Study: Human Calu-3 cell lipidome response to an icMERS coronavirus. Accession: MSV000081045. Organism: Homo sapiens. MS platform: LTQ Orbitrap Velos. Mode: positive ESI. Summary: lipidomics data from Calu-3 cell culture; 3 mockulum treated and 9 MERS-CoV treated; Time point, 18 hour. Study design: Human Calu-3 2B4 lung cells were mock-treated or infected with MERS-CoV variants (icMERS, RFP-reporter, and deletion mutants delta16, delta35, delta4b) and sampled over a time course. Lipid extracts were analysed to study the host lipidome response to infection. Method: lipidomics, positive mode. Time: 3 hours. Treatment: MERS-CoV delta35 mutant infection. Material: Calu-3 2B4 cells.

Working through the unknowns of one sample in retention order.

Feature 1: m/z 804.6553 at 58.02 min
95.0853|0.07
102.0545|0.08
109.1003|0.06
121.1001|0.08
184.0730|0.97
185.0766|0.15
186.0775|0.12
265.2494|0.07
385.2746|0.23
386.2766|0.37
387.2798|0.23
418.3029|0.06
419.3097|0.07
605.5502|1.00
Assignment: Low-mass fragments fit 102.0545 C4H8NO2+, 95.0853 C7H11+. No formula scored well. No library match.

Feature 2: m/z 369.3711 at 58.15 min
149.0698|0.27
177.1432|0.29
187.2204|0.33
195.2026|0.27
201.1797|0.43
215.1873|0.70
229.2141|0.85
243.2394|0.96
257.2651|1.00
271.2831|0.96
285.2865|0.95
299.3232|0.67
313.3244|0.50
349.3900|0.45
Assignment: Ion formula probably C24H49O2+. This scan alone may not settle the call. Some main peaks are unassigned, so the spectrum may be mixed.

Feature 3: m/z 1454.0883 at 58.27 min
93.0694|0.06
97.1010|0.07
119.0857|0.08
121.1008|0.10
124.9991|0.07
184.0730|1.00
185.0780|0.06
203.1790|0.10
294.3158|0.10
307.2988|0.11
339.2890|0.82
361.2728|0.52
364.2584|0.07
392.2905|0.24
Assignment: Low-mass fragments fit 121.1008 C9H13+, 119.0857 C9H11+, 97.1010 C7H13+, 93.0694 C7H9+. No formula scored well. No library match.

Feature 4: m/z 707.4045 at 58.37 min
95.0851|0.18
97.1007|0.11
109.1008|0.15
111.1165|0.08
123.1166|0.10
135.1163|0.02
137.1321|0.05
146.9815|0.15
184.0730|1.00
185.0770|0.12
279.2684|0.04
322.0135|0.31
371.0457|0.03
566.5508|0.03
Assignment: Low-mass fragments fit 137.1321 C10H17+, 123.1166 C9H15+, 111.1165 C8H15+, 109.1008 C8H13+, 97.1007 C7H13+, 95.0851 C7H11+. No formula scored well. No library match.

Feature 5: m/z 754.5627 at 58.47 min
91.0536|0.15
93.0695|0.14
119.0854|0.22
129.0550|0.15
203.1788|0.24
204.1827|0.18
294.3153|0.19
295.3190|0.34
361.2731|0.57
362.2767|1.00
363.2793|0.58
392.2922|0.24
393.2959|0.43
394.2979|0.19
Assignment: Low-mass fragments fit 129.0550 C6H9O3+, 119.0854 C9H11+, 93.0695 C7H9+, 91.0536 C7H7+. Possible markers: 91.0536 (benzyl or tropylium). No formula scored well. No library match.

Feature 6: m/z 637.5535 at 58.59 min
91.0538|0.14 "C7H7+"
93.0694|0.29 "C7H9+"
95.0852|0.42 "C7H11+"
97.0644|0.21 "C6H9O+"
97.1008|0.14 "C7H13+"
107.0852|0.23 "C8H11+"
109.1007|0.26 "C8H13+"
119.0854|0.13 "C9H11+"
121.1009|0.35 "C9H13+"
131.0854|0.12 "C10H11+"
135.1169|0.23 "C10H15+"
307.2990|1.00 "C21H39O+"
581.2416|0.25
637.5557|0.53 "C43H73O3+ (precursor)"
Assignment: Ion formula probably C43H73O3+.

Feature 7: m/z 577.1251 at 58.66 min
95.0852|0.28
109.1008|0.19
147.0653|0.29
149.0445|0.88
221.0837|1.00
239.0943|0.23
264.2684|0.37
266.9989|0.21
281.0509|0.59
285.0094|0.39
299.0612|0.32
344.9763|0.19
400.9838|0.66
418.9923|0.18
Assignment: Low-mass fragments fit 149.0445 C5H9O5+, 147.0653 C6H11O4+, 109.1008 C8H13+, 95.0852 C7H11+. No formula scored well. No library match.

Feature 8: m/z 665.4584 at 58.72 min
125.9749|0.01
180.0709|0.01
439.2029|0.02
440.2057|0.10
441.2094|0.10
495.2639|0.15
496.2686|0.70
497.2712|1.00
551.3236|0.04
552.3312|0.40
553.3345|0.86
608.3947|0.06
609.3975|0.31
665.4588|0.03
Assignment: Ion formula probably C42H64O4P+. What was isolated is the M+2 isotope of that ion.

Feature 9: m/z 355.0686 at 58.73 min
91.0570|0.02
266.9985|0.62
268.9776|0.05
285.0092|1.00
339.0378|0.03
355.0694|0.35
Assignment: Reads as siloxane background ion. Confidence 0.95.

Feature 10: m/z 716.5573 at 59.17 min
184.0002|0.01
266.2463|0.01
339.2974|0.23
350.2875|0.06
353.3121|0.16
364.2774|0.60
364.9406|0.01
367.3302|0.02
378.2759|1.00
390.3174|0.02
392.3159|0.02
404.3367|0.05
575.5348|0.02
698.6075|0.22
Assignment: The ion is C40H79NO7P+. This scan alone may not settle the call.

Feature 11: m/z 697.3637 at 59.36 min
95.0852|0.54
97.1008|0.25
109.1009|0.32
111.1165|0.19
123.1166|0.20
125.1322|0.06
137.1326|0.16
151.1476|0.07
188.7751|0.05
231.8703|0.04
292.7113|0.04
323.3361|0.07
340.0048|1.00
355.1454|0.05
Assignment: Low-mass fragments fit 151.1476 C11H19+, 137.1326 C10H17+, 125.1322 C9H17+, 123.1166 C9H15+, 111.1165 C8H15+, 109.1009 C8H13+, 97.1008 C7H13+, 95.0852 C7H11+. No formula scored well. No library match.

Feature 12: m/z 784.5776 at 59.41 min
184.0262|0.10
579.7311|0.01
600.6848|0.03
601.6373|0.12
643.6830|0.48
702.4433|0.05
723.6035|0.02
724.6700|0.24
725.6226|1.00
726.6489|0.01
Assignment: Ion formula probably C42H84NNaO8P+. This ion alone may not settle the call. Some main peaks are unassigned, so the spectrum may be mixed.

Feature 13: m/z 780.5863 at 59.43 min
95.0851|0.20 "C7H11+"
119.0853|0.16 "C9H11+"
121.1010|0.17 "C9H13+"
146.9816|0.74
184.0731|0.32 "C5H15NO4P+"
356.2949|0.24 "C24H38NO+"
387.2887|0.48 "C25H39O3+"
388.2923|1.00
389.2958|0.69
391.3197|0.69 "C25H43O3+"
392.2920|0.15 "C20H43NO4P+"
393.2945|0.23
639.5705|0.79 "C43H75O3+"
721.5145|0.57 "C42H74O7P+ (loss of C3H9N)"
Assignment: Ion formula probably C45H83NO7P+. This scan alone may not settle the call. Confidence 0.67.

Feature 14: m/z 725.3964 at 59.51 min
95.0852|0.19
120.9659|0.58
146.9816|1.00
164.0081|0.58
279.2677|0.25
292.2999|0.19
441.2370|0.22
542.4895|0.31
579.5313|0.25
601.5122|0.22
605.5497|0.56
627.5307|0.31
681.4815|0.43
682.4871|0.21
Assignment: Low-mass fragments fit 95.0852 C7H11+. No formula scored well. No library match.

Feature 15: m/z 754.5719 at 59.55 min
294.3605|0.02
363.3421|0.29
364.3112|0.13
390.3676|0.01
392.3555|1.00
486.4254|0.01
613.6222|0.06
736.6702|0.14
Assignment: The ion is C43H81NO7P+. Likely class: Glycerophospholipids. This scan alone may not settle the call. Confidence 0.98.

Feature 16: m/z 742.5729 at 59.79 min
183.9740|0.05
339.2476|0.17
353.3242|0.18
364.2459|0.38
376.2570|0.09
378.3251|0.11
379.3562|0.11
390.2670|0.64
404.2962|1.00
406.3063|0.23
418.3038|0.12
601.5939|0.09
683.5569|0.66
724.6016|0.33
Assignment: Ion formula probably C42H81NO7P+.

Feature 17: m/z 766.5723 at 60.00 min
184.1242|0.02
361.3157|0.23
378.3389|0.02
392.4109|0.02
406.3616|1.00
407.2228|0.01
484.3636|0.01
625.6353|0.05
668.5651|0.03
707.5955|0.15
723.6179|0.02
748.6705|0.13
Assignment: The ion is C44H81NO7P+. This scan alone may not settle the call.

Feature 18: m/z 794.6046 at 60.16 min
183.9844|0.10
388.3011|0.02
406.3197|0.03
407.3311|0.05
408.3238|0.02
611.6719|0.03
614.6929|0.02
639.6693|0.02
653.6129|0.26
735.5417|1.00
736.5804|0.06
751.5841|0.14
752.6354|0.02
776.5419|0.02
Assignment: The ion is C46H85NO7P+. This scan alone may not settle the call. Some main peaks are unassigned, so the spectrum may be mixed.

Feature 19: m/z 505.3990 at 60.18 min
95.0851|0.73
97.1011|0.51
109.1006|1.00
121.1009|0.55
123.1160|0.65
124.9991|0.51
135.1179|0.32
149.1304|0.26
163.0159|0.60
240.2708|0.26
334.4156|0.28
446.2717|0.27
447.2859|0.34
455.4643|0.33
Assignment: Ion formula probably C30H53N2O4+. This scan alone may not settle the call.

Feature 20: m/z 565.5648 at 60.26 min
281.2952|0.28 "C18H37N2+"
282.2791|0.98 "C18H36NO+"
283.2815|0.02
299.3058|0.46 "C18H39N2O+"
309.3265|0.27 "C20H41N2+"
310.3101|1.00 "C20H40NO+"
311.3140|0.02
327.3367|0.45 "C20H43N2O+"
547.5574|0.01
565.5669|0.05 "C36H73N2O2+ (precursor)"
Assignment: Likely N-[2-(hexadecanoylamino)ethyl]octadecanamide, CCCCCCCCCCCCCCCCCC(=O)NCCNC(=O)CCCCCCCCCCCCCCC or a close isomer (C36H72N2O2, [M+H]+). Likely class: Fatty Acyls. Confidence 0.73.
Possible structures for C36H72N2O2 [M+H]+ (probability): N-[2-(hexadecanoylamino)ethyl]octadecanamide, CCCCCCCCCCCCCCCCCC(=O)NCCNC(=O)CCCCCCCCCCCCCCC: 0.73; not listed: 0.27

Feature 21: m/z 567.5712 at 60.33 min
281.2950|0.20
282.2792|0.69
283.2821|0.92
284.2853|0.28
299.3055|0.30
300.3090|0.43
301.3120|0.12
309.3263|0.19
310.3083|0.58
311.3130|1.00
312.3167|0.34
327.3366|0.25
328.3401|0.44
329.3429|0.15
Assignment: The ion is C36H73N2O2+. What was isolated is the M+2 isotope of that ion.

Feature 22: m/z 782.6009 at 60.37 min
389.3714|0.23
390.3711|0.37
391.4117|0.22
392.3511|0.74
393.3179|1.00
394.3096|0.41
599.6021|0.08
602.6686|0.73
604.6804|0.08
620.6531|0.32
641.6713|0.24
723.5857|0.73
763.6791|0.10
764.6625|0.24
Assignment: Ion formula probably C45H85NO7P+. This scan alone may not settle the call.

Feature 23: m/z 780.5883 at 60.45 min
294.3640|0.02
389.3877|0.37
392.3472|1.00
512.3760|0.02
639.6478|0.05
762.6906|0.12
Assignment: Ion formula probably C45H83NO7P+. This scan alone may not settle the call.

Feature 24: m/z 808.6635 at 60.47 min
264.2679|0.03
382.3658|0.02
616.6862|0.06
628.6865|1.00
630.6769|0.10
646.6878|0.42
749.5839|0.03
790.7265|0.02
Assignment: The ion is C48H90NO8+. Likely class: Sphingolipids. This scan alone may not settle the call. Confidence 0.95.

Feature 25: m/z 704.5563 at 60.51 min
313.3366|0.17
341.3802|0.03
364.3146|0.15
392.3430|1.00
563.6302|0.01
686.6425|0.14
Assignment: Ion formula probably C39H79NO7P+. This scan alone may not settle the call.

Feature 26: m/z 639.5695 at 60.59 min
93.0695|0.17 "C7H9+"
95.0850|0.21 "C7H11+"
97.0645|0.16 "C6H9O+"
97.1008|0.12 "C7H13+"
107.0854|0.13 "C8H11+"
109.1009|0.17 "C8H13+"
121.1009|0.21 "C9H13+"
135.1166|0.20 "C10H15+"
254.0406|0.94
283.2631|0.33 "C18H35O2+"
284.2658|0.27
307.2988|1.00 "C21H39O+"
311.2932|0.29 "C20H39O2+"
312.2969|0.34
Assignment: Ion formula probably C43H75O3+.

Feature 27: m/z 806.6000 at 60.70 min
121.1010|0.05 "C9H13+"
184.0731|0.35 "C5H15NO4P+"
385.2731|0.34 "C25H37O3+"
386.2765|0.57
387.2795|0.36
389.3043|1.00 "C25H41O3+"
392.2906|0.05 "C20H43NO4P+"
415.3201|0.29 "C27H43O3+"
417.3358|0.10 "C27H45O3+"
418.3071|0.19 "C22H45NO4P+"
420.3233|0.08 "C22H47NO4P+"
421.3266|0.14
422.3292|0.06
762.5443|0.06 "C44H77NO7P+ (loss of C3H8)"
Assignment: Ion formula probably C47H85NO7P+. Confidence 0.80.

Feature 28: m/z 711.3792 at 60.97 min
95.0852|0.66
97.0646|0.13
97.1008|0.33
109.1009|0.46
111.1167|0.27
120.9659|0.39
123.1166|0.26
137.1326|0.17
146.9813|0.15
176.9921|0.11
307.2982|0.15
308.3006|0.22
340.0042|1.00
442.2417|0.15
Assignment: Low-mass fragments fit 137.1326 C10H17+, 123.1166 C9H15+, 111.1167 C8H15+, 109.1009 C8H13+, 97.1008 C7H13+, 97.0646 C6H9O+, 95.0852 C7H11+. No formula scored well. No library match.

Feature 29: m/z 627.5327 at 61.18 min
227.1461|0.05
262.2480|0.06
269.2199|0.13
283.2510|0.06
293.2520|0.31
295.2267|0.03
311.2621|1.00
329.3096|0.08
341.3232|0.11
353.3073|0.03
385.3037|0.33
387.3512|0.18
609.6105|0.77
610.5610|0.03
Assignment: Ion formula probably C41H71O4+. This scan alone may not settle the call. Some main peaks are unassigned, so the spectrum may be mixed.
